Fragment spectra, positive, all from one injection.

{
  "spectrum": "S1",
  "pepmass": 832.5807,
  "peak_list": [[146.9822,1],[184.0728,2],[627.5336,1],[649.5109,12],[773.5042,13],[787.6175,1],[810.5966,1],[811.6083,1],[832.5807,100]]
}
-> Tentative composition C46H84NNaO8P+. RT 6.8 min.

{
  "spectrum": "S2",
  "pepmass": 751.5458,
  "peak_list": [[327.2877,2],[579.5331,100,"C37H71O4+ loss of C3H9O6P"],[609.5170,1],[610.5248,12],[751.5464,25,"C40H80O10P+ (precursor)"]]
}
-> Tentative composition C40H80O10P+. RT 6.4 min.

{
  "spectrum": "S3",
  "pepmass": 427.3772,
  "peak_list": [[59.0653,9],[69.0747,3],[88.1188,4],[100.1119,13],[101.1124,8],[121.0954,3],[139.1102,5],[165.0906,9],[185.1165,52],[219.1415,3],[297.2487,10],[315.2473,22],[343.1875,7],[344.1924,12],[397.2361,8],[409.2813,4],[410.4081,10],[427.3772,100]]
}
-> Ion formula C26H51O4+; adduct and structure open. This scan alone may not settle the call. RT 5.5 min.

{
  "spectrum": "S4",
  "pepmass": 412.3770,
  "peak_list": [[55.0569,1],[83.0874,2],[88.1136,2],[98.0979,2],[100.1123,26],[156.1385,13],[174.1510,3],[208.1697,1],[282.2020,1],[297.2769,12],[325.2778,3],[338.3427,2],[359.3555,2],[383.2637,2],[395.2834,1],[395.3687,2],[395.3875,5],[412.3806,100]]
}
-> Low-mass fragments fit 156.1385 C9H18NO+, 100.1123 C6H14N+. RT 5.5 min.

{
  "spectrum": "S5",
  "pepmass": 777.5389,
  "peak_list": [[184.0723,2,"C5H15NO4P+"],[443.2536,1],[478.3295,10,"C24H49NO6P+"],[479.3314,1],[502.3272,12],[521.3005,1,"C24H46N2O8P+"],[575.5012,5],[592.5330,1,"C37H70NO4+ loss of C3H8NO6P"],[636.4949,1,"C34H71NO7P+ loss of C6H7NO3"],[637.4150,1],[649.4190,5,"C32H62N2O9P+ loss of C8H16O"],[664.2707,1],[737.4495,2],[758.5694,4],[759.6044,1],[760.5767,1],[772.5250,1],[777.5421,100,"C40H78N2O10P+ (precursor)"]]
}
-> Tentative composition C40H78N2O10P+. This ion alone may not settle the call. Estimated probability 0.51. RT 6.2 min.

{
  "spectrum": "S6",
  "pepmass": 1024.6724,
  "peak_list": [[264.2682,9,"C18H34N+"],[282.2791,1],[490.4960,2],[502.5003,5,"C34H64NO+"],[520.5101,50],[538.5173,11],[682.5605,8,"C40H76NO7+"],[756.5420,1],[778.5281,8,"C40H76NO13+"],[802.5414,2],[844.6097,8],[844.6346,5],[862.5987,2],[862.6454,5,"C50H88NO10+ loss of C2H10O8"],[964.5477,3],[1006.6648,60,"C52H96NO17+ loss of H2O"],[1007.4656,2],[1024.6744,100,"C52H98NO18+ (precursor)"]]
}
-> [M+H]+ of C52H97NO18; a weak lead is iGb3Cer d18:1/16:0, CCCCCCCCCCCCCC=CC(O)C(COC1OC(CO)C(OC2OC(CO)C(O)C(OC3OC(CO)C(O)C(O)C3O)C2O)C(O)C1O)NC(=O)CCCCCCCCCCCCCCC or something close to it. Estimated probability 0.53. RT 5.7 min.
Ranked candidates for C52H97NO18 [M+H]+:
CCCCCCCCCCCCCC=CC(O)C(COC1OC(CO)C(OC2OC(CO)C(OC3OC(CO)C(O)C(O)C3O)C(O)C2O)C(O)C1O)NC(=O)CCCCCCCCCCCCCCC (27%)
iGb3Cer d18:1/16:0, CCCCCCCCCCCCCC=CC(O)C(COC1OC(CO)C(OC2OC(CO)C(O)C(OC3OC(CO)C(O)C(O)C3O)C2O)C(O)C1O)NC(=O)CCCCCCCCCCCCCCC (7%)
CCCCCCCCCCCCCC=CC(O)C(COC1OC(COC2OC(COC3OC(CO)C(O)C(O)C3O)C(O)C(O)C2O)C(O)C(O)C1O)NC(=O)CCCCCCCCCCCCCCC (4%)
something else (62%)

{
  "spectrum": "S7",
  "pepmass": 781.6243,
  "peak_list": [[146.9816,6],[184.0736,100,"C5H15NO4P+"],[576.5058,11],[597.4844,8],[598.4872,51],[721.4760,8],[722.4803,70],[758.5676,14],[759.5753,12],[760.5755,10],[761.5820,4]]
}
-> Likely the lipid SM 40:4;O2 (C45H85N2O6P, [M+H]+). This scan alone may not settle the call. Estimated probability 0.88. RT 6.3 min.

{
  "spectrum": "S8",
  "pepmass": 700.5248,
  "peak_list": [[263.2364,2],[266.2832,4],[279.2679,4,"C19H35O+"],[306.2795,1],[337.2736,94,"C21H37O3+"],[364.2609,48,"C18H39NO4P+"],[438.2956,2],[460.2816,7,"C23H43NO6P+"],[541.4959,1],[559.5079,28,"C37H67O3+ loss of C2H8NO4P"],[682.5143,4],[700.5263,100,"C39H75NO7P+ (precursor)"]]
}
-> A weak lead: PE O-34:3, C39H74NO7P, [M+H]+. Estimated probability 0.58. RT 6.7 min.

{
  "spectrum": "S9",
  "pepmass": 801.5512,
  "peak_list": [[163.1128,1],[203.1433,10,"C14H19O+"],[219.1744,100,"C15H23O+"],[219.7943,4],[219.9269,1],[220.0286,4],[220.1449,6,"C12H18N3O+"],[220.2571,1],[560.2751,2],[566.3585,3],[616.3389,3],[672.4008,4],[728.4632,14,"C44H62N3O6+ loss of C4H11N"],[784.5234,43,"C48H70N3O6+ loss of NH3"],[798.9888,3],[801.5500,55,"C48H73N4O6+ (precursor)"]]
}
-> Tentatively Irganox 3114, CC(C)(C)c1cc(Cn2c(=O)n(Cc3cc(C(C)(C)C)c(O)c(C(C)(C)C)c3)c(=O)n(Cc3cc(C(C)(C)C)c(O)c(C(C)(C)C)c3)c2=O)cc(C(C)(C)C)c1O (C48H69N3O6, [M+NH4]+). Estimated probability 0.66. RT 5.6 min.
Ranked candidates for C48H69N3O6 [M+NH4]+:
Irganox 3114, CC(C)(C)c1cc(Cn2c(=O)n(Cc3cc(C(C)(C)C)c(O)c(C(C)(C)C)c3)c(=O)n(Cc3cc(C(C)(C)C)c(O)c(C(C)(C)C)c3)c2=O)cc(C(C)(C)C)c1O (66%)
something else (34%)

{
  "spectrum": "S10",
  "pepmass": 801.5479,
  "peak_list": [[184.0727,9,"C7H10N3O3+"],[203.1416,1],[219.1738,56,"C15H23O+"],[728.4628,1],[784.5149,10],[801.5527,100,"C48H73N4O6+ (precursor)"]]
}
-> Tentatively Irganox 3114, CC(C)(C)c1cc(Cn2c(=O)n(Cc3cc(C(C)(C)C)c(O)c(C(C)(C)C)c3)c(=O)n(Cc3cc(C(C)(C)C)c(O)c(C(C)(C)C)c3)c2=O)cc(C(C)(C)C)c1O (C48H69N3O6, [M+NH4]+). Estimated probability 0.64. RT 5.9 min.
Ranked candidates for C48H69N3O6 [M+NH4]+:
Irganox 3114, CC(C)(C)c1cc(Cn2c(=O)n(Cc3cc(C(C)(C)C)c(O)c(C(C)(C)C)c3)c(=O)n(Cc3cc(C(C)(C)C)c(O)c(C(C)(C)C)c3)c2=O)cc(C(C)(C)C)c1O (64%)
something else (36%)

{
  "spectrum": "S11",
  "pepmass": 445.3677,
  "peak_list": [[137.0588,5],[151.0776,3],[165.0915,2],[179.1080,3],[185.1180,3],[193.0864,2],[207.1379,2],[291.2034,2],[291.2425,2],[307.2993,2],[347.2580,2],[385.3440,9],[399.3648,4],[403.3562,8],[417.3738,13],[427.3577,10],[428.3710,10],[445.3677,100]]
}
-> Ion formula C29H49O3+; adduct and structure open. RT 5.9 min.

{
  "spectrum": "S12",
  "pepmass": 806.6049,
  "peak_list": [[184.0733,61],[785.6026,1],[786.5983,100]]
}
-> Tentative composition C47H85NO7P+. RT 6.8 min.

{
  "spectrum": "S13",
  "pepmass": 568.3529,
  "peak_list": [[327.0782,6,"C18H16O4P+"],[383.1387,16,"C22H24O4P+ loss of C12H27N"],[439.2025,51,"C26H32O4P+ loss of C8H19N"],[495.2645,39,"C30H40O4P+ loss of C4H11N"],[551.3282,100,"C34H48O4P+ loss of NH3"],[568.3551,16,"C34H51NO4P+ (precursor)"]]
}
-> Ion C34H51NO4P+, likely [M+NH4]+ of C34H47O4P; structure open. Estimated probability 0.90. RT 5.6 min.
Ranked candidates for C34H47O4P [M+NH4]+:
bis(2,4-ditert-butylphenyl) phenyl phosphate, CC(C)(C)c1ccc(OP(=O)(Oc2ccccc2)Oc2ccc(C(C)(C)C)cc2C(C)(C)C)c(C(C)(C)C)c1 (22%)
CC(C)(C)c1ccc(OP(=O)(Oc2ccc(C(C)(C)C)cc2)Oc2ccc(C(C)(C)C)cc2C(C)(C)C)cc1 (in silico) (12%)
something else (66%)

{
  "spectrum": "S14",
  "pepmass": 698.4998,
  "peak_list": [[119.0856,18,"C9H11+"],[413.3250,3],[547.3981,4,"C33H55O6+ loss of C9H13NO"],[561.3819,2],[663.4605,1],[681.4709,100,"C42H65O7+ loss of NH3"],[698.4982,53,"C42H68NO7+ (precursor)"]]
}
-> Tentative composition C42H68NO7+. Estimated probability 0.58. RT 6.1 min.
Ranked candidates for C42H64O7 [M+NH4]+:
CCCCCCCCCCCCCCCCCC(=O)OCC(O)C1OC(c2ccc(C)c(C)c2)OC2COC(c3ccc(C)c(C)c3)OC21 (14%)
something else (86%)

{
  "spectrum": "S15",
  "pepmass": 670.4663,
  "peak_list": [[105.0709,11,"C8H9+"],[129.0544,1],[413.3265,6,"C24H45O5+"],[533.3842,8,"C32H53O6+ loss of C8H11NO"],[547.3638,4],[635.4252,2],[653.4403,100,"C40H61O7+ loss of NH3"],[670.4670,58,"C40H64NO7+ (precursor)"]]
}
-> [M+NH4]+ of C40H60O7; a weak lead is CCCCCCCCCCCCCCCCCC(=O)OCC(O)C1OC(c2ccc(C)cc2)OC2COC(c3ccc(C)cc3)OC21 or something close to it. Estimated probability 0.59. RT 5.7 min.
Ranked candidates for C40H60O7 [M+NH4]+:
CCCCCCCCCCCCCCCCCC(=O)OCC(O)C1OC(c2ccc(C)cc2)OC2COC(c3ccc(C)cc3)OC21 (59%)
something else (41%)

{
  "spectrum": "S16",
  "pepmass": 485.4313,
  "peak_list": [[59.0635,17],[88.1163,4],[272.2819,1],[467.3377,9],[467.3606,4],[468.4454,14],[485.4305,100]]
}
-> Ion formula C28H57N2O4+; adduct and structure open. This ion alone may not settle the call. RT 5.5 min.

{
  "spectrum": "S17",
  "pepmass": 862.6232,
  "peak_list": [[184.0730,1],[264.2690,11,"C18H34N+"],[282.2781,1],[408.2120,2],[409.2150,2],[490.4966,1],[502.4948,6],[520.5065,51,"C34H66NO2+"],[538.5164,9,"C34H68NO3+"],[627.3786,1],[677.5521,2],[682.5648,2],[771.5052,1],[780.5439,1],[804.5486,4,"C42H78NO13+ loss of C4H10"],[844.6074,61],[845.5484,3],[862.6208,100,"C46H88NO13+ (precursor)"]]
}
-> A weak lead: Hex2Cer 34:1;O2, C46H87NO13, [M+H]+. Estimated probability 0.66. RT 5.9 min.

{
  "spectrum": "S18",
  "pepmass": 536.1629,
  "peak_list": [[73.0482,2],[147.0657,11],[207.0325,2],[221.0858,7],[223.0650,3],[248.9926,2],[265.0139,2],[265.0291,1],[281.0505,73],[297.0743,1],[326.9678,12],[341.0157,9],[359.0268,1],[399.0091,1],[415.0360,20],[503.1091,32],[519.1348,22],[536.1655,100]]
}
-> Likely siloxane background ion. Estimated probability 0.95. RT 6.9 min.

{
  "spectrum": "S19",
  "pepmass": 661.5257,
  "peak_list": [[264.2689,9,"C18H34N+"],[280.2658,5],[502.4980,41,"C34H64NO+ loss of C2H10NO5P"],[520.5077,100,"C34H66NO2+ loss of C2H8NO4P"],[600.4764,5,"C34H67NO5P+ loss of C2H7NO"],[643.5156,14,"C36H72N2O5P+ loss of H2O"],[661.5267,85,"C36H74N2O6P+ (precursor)"]]
}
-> Likely the lipid PE-Cer 34:1;O2 (C36H73N2O6P, [M+H]+). Estimated probability 0.73. RT 5.9 min.

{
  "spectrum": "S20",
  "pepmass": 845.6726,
  "peak_list": [[184.0724,15,"C5H15NO4P+"],[758.5673,100,"C42H81NO8P+ loss of C5H13N"],[786.5901,2],[787.5938,9,"C43H84N2O8P+ loss of C4H10"],[806.5707,1],[808.5828,2],[845.6645,10,"C47H94N2O8P+ (precursor)"]]
}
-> Tentative composition C47H94N2O8P+. RT 6.3 min.

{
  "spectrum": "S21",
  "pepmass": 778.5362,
  "peak_list": [[146.9809,1,"C2H5NaO4P+"],[184.0730,1],[573.4860,2],[595.4670,11],[719.4590,14,"C39H69NaO8P+ loss of C3H9N"],[778.5321,100,"C42H78NNaO8P+ (precursor)"]]
}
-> Tentative composition C42H78NNaO8P+. Estimated probability 0.51. RT 5.7 min.

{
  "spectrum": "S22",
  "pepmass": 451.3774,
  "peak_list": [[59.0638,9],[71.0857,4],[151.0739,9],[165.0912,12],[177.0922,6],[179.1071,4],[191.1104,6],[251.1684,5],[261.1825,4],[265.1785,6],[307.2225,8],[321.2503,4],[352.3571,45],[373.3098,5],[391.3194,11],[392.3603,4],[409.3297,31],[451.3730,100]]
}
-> Losses from the precursor: C3H6 to 409.3297. Low-mass fragments fit 71.0857 C5H11+. RT 5.5 min.

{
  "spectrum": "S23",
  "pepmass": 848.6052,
  "peak_list": [[184.0710,4],[250.2531,19,"C17H32N+"],[264.2665,3],[476.4875,3],[488.4809,12,"C33H62NO+"],[506.4926,93,"C33H64NO2+"],[524.5018,17,"C33H66NO3+"],[553.3561,3],[665.5079,5],[668.5497,5,"C39H74NO7+ loss of C6H12O6"],[731.5458,3],[752.5021,6],[752.5385,3],[761.4514,5],[771.5044,6],[789.5003,11],[830.5923,100],[831.5327,9]]
}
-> Tentative composition C45H86NO13+. Class: Sphingolipids. This scan alone may not settle the call. Estimated probability 0.78. RT 5.5 min.

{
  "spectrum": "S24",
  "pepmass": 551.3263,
  "peak_list": [[327.0777,18,"C18H16O4P+"],[327.1038,2],[383.1388,27,"C22H24O4P+ loss of C12H24"],[439.2022,78,"C26H32O4P+ loss of C8H16"],[495.2642,47,"C30H40O4P+ loss of C4H8"],[551.3256,100,"C34H48O4P+ (precursor)"]]
}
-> Tentatively bis(2,4-ditert-butylphenyl) phenyl phosphate, CC(C)(C)c1ccc(OP(=O)(Oc2ccccc2)Oc2ccc(C(C)(C)C)cc2C(C)(C)C)c(C(C)(C)C)c1 (C34H47O4P, [M+H]+). Class: Organic phosphoric acids and derivatives. Estimated probability 0.55. RT 5.6 min.
Ranked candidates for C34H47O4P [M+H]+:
bis(2,4-ditert-butylphenyl) phenyl phosphate, CC(C)(C)c1ccc(OP(=O)(Oc2ccccc2)Oc2ccc(C(C)(C)C)cc2C(C)(C)C)c(C(C)(C)C)c1 (55%)
something else (45%)

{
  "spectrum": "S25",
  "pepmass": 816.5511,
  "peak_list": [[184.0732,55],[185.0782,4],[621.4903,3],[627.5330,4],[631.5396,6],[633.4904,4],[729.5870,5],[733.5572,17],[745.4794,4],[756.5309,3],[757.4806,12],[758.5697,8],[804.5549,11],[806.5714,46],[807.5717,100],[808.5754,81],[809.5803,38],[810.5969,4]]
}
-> Tentative composition C45H80NNaO8P+. This scan alone may not settle the call. RT 6.0 min.

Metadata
Run type: pooled QC
Method: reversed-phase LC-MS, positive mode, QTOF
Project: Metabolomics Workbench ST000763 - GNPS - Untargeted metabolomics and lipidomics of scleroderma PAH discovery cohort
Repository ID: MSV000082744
